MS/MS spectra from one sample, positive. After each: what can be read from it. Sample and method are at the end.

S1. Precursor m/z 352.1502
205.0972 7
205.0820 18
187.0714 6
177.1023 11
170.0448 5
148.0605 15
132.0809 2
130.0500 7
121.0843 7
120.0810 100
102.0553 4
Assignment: [M+H]+ of C16H21N3O6; probably Phe-Gly-Glu, NC(Cc1ccccc1)C(=O)NCC(=O)NC(CCC(=O)O)C(=O)O or a near isomer. Class: Polypeptides. tR 248 s.
Candidates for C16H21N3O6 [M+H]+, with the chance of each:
Phe-Gly-Glu, NC(Cc1ccccc1)C(=O)NCC(=O)NC(CCC(=O)O)C(=O)O 74%
not listed 26%
Assigned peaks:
120.0810 C8H10N+
130.0500 C5H8NO3+
148.0605 C5H10NO4+
170.0448 C7H8NO4+ loss of C9H14N2O2
177.1023 C10H13N2O+ loss of C6H9NO5
187.0714 C7H11N2O4+ loss of C9H11NO2
205.0820 C7H13N2O5+ loss of C9H9NO
205.0972 C11H13N2O2+ loss of C5H9NO4

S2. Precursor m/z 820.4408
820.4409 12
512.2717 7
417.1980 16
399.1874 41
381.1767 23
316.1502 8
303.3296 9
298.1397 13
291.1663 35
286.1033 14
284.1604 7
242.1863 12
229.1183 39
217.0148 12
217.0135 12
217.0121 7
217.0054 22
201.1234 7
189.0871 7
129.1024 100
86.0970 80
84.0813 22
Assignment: Low-mass fragments fit 86.0970 C5H12N+, 84.0813 C5H10N+. tR 262 s.

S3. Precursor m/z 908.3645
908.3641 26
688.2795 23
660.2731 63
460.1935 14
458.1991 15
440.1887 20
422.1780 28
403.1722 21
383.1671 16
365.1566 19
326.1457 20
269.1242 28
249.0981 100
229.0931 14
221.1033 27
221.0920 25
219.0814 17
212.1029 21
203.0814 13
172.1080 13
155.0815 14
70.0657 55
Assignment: Low-mass fragments fit 172.1080 C7H14N3O2+, 155.0815 C7H11N2O2+. tR 270 s.

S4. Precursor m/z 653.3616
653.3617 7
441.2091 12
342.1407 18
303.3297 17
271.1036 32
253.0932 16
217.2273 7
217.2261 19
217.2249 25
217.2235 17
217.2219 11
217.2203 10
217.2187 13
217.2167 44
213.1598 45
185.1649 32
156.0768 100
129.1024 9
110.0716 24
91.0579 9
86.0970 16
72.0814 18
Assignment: Ion formula probably C29H49N8O9+. tR 272 s.
Assigned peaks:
72.0814 C4H10N+
86.0970 C5H12N+
110.0716 C5H8N3+
156.0768 C6H10N3O2+
185.1649 C10H21N2O+
213.1598 C11H21N2O2+
217.2167 C13H29O2+
217.2273 C12H29N2O+
253.0932 C10H13N4O4+
271.1036 C10H15N4O5+
342.1407 C13H20N5O6+
441.2091 C18H29N6O7+
653.3617 C29H49N8O9+ precursor

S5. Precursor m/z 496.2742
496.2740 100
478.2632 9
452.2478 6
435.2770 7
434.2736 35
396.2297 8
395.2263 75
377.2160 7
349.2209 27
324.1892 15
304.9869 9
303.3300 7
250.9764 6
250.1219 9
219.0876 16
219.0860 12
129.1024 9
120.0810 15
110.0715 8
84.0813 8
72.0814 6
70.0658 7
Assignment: Ion formula probably C21H39N5NaO7+. tR 280 s.
Assigned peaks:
70.0658 C4H8N+
72.0814 C4H10N+
84.0813 C5H10N+
110.0715 C5H8N3+
120.0810 C8H10N+
219.0876 C10H11N4O2+
250.1219 C17H16NO+
324.1892 C14H27N3NaO4+ loss of C7H12N2O3
349.2209 C16H30N4NaO3+ loss of C5H9NO4
377.2160 C17H30N4NaO4+ loss of C4H9NO3
395.2263 C17H32N4NaO5+ loss of C4H7NO2
434.2736 C20H37N5NaO4+ loss of CH2O3
452.2478 C19H35N5NaO6+ loss of C2H4O
478.2632 C21H37N5NaO6+ loss of H2O
496.2740 C21H39N5NaO7+ precursor

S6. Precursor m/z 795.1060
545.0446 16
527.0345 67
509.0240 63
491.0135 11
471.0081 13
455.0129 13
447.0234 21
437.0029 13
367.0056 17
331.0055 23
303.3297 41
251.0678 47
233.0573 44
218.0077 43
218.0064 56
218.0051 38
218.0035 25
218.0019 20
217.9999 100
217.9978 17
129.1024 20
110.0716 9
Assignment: Low-mass fragments fit 110.0716 C5H8N3+. tR 281 s.

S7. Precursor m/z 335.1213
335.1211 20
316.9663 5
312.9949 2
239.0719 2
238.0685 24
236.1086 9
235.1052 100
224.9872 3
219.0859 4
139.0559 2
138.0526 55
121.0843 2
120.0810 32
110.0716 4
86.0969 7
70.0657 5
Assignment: Low-mass fragments fit 120.0810 C8H10N+, 86.0969 C5H12N+. tR 295 s.

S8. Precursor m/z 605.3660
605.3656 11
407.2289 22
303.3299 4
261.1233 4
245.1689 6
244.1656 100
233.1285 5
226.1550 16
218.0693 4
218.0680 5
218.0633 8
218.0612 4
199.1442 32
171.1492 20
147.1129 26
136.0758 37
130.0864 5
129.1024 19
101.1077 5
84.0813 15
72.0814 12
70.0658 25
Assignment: Ion C30H49N6O7+, likely [M+H]+ of C30H48N6O7; structure open. tR 304 s.
Candidates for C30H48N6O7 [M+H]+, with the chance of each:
CC(C)C(N)C(=O)NC(C(=O)NC(Cc1ccc(O)cc1)C(=O)N1CCCC1C(=O)NC(CCCCN)C(=O)O)C(C)C (in silico) 11%
not listed 89%
Assigned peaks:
70.0658 C4H8N+
72.0814 C4H10N+
84.0813 C5H10N+
101.1077 C5H13N2+
130.0864 C6H12NO2+
136.0758 C8H10NO+
147.1129 C6H15N2O2+
171.1492 C9H19N2O+
199.1442 C10H19N2O2+
218.0680 C9H8N5O2+
226.1550 C11H20N3O2+
233.1285 C13H17N2O2+
244.1656 C11H22N3O3+
407.2289 C20H31N4O5+ loss of C10H18N2O2
605.3656 C30H49N6O7+ precursor

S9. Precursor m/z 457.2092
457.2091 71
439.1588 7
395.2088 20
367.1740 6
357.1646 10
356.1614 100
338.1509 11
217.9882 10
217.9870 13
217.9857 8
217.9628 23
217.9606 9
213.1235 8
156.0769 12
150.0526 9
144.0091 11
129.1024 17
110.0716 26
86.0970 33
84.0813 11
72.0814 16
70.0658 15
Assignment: Ion formula probably C18H34N4NaO6S+. tR 307 s.
Assigned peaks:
70.0658 C4H8N+
72.0814 C4H10N+
84.0813 C5H10N+
86.0970 C5H12N+
110.0716 C5H8N3+
150.0526 C6H9NNaO2+
156.0769 C6H10N3O2+
213.1235 C10H17N2O3+
217.9870 C5H4N3O5S+
338.1509 C14H25N3NaO3S+ loss of C4H9NO3
356.1614 C14H27N3NaO4S+ loss of C4H7NO2
395.2088 C17H32N4NaO3S+ loss of CH2O3
457.2091 C18H34N4NaO6S+ precursor

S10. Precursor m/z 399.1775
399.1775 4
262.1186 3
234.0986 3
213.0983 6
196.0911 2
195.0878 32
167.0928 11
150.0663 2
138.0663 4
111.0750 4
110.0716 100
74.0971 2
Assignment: [M+H]+ of C19H22N6O4; probably NC(Cc1cnc[nH]1)C(=O)NCC(=O)NC(Cc1c[nH]c2ccccc12)C(=O)O or a near isomer. Class: Polypeptides. tR 310 s.
Candidates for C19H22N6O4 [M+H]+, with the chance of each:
NC(Cc1cnc[nH]1)C(=O)NCC(=O)NC(Cc1c[nH]c2ccccc12)C(=O)O 81%
not listed 19%
Assigned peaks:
110.0716 C5H8N3+
138.0663 C6H8N3O+
167.0928 C7H11N4O+
195.0878 C8H11N4O2+
213.0983 C8H13N4O3+ loss of C11H10N2O
399.1775 C19H23N6O4+ precursor

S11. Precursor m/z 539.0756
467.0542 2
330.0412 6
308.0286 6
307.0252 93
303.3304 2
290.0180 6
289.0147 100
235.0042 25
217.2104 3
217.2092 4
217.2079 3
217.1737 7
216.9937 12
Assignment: Candidate ion formulas, none certain: C19H20N2NaO15+ (score 0.11, explains 76%). tR 311 s.

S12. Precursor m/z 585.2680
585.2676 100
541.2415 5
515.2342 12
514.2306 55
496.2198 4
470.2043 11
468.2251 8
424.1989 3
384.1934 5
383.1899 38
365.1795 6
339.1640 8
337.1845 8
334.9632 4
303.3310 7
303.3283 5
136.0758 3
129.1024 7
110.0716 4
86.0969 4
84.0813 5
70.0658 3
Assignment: Low-mass fragments fit 136.0758 C8H10NO+, 110.0716 C5H8N3+, 86.0969 C5H12N+, 84.0813 C5H10N+. tR 314 s.

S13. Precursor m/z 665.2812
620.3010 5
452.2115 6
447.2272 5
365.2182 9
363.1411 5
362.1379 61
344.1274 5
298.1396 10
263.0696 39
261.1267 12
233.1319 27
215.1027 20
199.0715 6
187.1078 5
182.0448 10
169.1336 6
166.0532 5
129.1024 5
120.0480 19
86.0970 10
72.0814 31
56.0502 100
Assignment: Low-mass fragments fit 169.1336 C9H17N2O+, 86.0970 C5H12N+. tR 315 s.

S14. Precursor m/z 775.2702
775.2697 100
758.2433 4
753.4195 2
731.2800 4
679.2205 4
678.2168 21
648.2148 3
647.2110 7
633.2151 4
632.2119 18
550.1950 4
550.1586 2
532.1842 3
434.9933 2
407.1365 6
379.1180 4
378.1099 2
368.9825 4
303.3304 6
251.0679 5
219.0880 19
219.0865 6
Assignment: Losses from the precursor: NH3 to 758.2433, CO2 to 731.2800. tR 318 s.

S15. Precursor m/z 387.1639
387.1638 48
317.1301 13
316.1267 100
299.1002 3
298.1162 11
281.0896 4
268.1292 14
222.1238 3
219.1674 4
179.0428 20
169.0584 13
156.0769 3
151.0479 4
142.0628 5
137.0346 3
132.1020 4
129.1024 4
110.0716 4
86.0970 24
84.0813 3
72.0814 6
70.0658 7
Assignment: Tentatively Phe-Gln-Ala, CC(NC(=O)C(CCC(N)=O)NC(=O)C(N)Cc1ccccc1)C(=O)O or a related isomer (C17H24N4O5, [M+Na]+). This ion alone may not settle the call. tR 322 s.
Assigned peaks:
70.0658 C4H8N+
72.0814 C4H10N+
86.0970 C5H12N+
132.1020 C6H14NO2+
142.0628 C8H9NNa+
169.0584 C5H10N2NaO3+
179.0428 C6H8N2NaO3+
268.1292 C12H18N3O4+ loss of C5H6NNaO
298.1162 C14H17N3NaO3+ loss of C3H7NO2
316.1267 C14H19N3NaO4+ loss of C3H5NO
387.1638 C17H24N4NaO5+ precursor

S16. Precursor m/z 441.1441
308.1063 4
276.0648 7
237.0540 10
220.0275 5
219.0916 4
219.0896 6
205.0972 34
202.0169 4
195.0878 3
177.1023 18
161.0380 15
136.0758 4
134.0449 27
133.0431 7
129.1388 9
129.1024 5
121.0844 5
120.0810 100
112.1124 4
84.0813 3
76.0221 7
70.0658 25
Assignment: Ion C18H25N4O7S+, likely [M+H]+ of C18H24N4O7S; structure open. tR 325 s.
Candidates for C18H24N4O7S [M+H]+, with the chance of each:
NC(Cc1ccccc1)C(=O)NCC(=O)NC(CS)C(=O)NC(CC(=O)O)C(=O)O (in silico) 8%
NCC(=O)NC(Cc1ccccc1)C(=O)NC(CS)C(=O)NC(CC(=O)O)C(=O)O (in silico) 4%
not listed 88%
Assigned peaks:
70.0658 C4H8N+
76.0221 C2H6NS+
112.1124 C7H14N+
120.0810 C8H10N+
129.1388 C7H17N2+
133.0431 C4H9N2OS+
134.0449 C4H8NO4+
177.1023 C10H13N2O+
202.0169 C7H8NO4S+
205.0972 C11H13N2O2+
220.0275 C7H10NO5S+
308.1063 C14H18N3O3S+ loss of C4H7NO4

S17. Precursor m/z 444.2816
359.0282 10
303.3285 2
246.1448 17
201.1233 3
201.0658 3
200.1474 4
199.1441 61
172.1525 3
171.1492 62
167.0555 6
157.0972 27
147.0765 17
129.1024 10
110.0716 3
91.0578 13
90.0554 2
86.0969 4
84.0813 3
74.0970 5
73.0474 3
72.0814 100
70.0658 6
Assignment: Ion C20H38N5O6+, likely [M+H]+ of C20H37N5O6; structure open. tR 337 s.
Candidates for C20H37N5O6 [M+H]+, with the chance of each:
CC(NC(=O)C(NC(=O)C(N)C(C)C)C(C)C)C(=O)NCC(=O)NC(C(=O)O)C(C)C (in silico) 17%
not listed 83%
Assigned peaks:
70.0658 C4H8N+
72.0814 C4H10N+
74.0970 C4H12N+
147.0765 C5H11N2O3+
157.0972 C7H13N2O2+
171.1492 C9H19N2O+
199.1441 C10H19N2O2+
246.1448 C10H20N3O4+ loss of C10H18N2O2

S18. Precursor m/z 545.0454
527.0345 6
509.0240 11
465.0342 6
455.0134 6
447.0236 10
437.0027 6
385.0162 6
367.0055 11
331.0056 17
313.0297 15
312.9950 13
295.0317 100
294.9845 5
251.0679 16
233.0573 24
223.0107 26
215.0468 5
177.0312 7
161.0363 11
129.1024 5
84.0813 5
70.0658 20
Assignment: Losses from the precursor: 2 H2O to 509.0240. Low-mass fragments fit 84.0813 C5H10N+. tR 358 s.

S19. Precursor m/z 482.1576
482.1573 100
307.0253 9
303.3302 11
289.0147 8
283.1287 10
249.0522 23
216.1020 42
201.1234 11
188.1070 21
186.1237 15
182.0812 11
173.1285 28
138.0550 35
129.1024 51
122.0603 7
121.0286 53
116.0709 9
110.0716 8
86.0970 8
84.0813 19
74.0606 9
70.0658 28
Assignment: Low-mass fragments fit 173.1285 C8H17N2O2+, 138.0550 C7H8NO2+, 122.0603 C7H8NO+, 116.0709 C5H10NO2+, 110.0716 C5H8N3+, 86.0970 C5H12N+, 84.0813 C5H10N+, 74.0606 C3H8NO+. tR 359 s.

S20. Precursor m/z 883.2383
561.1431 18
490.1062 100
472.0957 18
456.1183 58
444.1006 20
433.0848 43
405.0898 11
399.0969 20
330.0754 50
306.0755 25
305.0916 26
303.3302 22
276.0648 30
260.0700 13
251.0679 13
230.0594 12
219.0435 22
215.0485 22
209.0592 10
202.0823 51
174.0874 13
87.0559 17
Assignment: Low-mass fragments fit 174.0874 C6H12N3O3+, 87.0559 C3H7N2O+. tR 360 s.

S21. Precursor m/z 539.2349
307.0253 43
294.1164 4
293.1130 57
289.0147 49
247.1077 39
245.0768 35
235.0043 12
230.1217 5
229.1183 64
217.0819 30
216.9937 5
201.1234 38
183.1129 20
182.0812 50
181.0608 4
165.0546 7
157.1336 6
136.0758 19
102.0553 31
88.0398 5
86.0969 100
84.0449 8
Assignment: Ion formula probably C24H35N4O10+. tR 362 s.
Assigned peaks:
84.0449 C4H6NO+
86.0969 C5H12N+
88.0398 C3H6NO2+
102.0553 C4H8NO2+
136.0758 C8H10NO+
157.1336 C8H17N2O+
165.0546 C9H9O3+
181.0608 C8H9N2O3+
182.0812 C9H12NO3+
183.1129 C9H15N2O2+
201.1234 C9H17N2O3+
216.9937 C2H5N2O10+
217.0819 C8H13N2O5+
229.1183 C10H17N2O4+
245.0768 C9H13N2O6+
247.1077 C13H15N2O3+
293.1130 C14H17N2O5+

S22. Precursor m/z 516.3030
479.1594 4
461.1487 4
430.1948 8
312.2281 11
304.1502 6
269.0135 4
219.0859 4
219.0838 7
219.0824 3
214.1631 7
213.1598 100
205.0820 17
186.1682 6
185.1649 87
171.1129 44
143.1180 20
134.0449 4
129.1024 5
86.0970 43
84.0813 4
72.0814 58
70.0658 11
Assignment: Ion formula probably C23H42N5O8+. tR 367 s.
Assigned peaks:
70.0658 C4H8N+
72.0814 C4H10N+
84.0813 C5H10N+
86.0970 C5H12N+
143.1180 C7H15N2O+
171.1129 C8H15N2O2+
185.1649 C10H21N2O+
205.0820 C7H13N2O5+
213.1598 C11H21N2O2+
219.0859 C9H15O6+
304.1502 C12H22N3O6+
312.2281 C16H30N3O3+
430.1948 C17H28N5O8+ loss of C6H14

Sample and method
Organism: Vipera
Instrument: Q Exactive HF
Preparation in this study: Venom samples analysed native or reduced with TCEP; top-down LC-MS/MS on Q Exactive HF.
Material: venom
Treatment: reduced with TCEP
Dataset: Top-down venomics of 12 turkish viper species
